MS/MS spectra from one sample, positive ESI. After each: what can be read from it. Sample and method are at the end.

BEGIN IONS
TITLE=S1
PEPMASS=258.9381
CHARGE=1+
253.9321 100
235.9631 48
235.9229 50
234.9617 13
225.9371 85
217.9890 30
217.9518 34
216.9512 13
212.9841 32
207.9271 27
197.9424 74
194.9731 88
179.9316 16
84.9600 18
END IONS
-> Reads as inorganic or metal-containing ion. RT = 0.6 min

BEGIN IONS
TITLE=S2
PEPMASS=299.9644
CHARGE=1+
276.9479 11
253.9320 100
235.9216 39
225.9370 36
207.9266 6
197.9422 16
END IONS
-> Reads as inorganic or metal-containing ion. RT = 0.6 min

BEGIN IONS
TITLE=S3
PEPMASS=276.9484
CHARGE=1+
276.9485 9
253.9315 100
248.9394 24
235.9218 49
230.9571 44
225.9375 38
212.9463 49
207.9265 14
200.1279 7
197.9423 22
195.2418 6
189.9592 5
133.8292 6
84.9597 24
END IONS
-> Reads as inorganic or metal-containing ion. RT = 0.6 min

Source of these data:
MS platform: Q Exactive
Run details: run type: blank; method: C18 reverse phase, positive ESI, Q Exactive
Study: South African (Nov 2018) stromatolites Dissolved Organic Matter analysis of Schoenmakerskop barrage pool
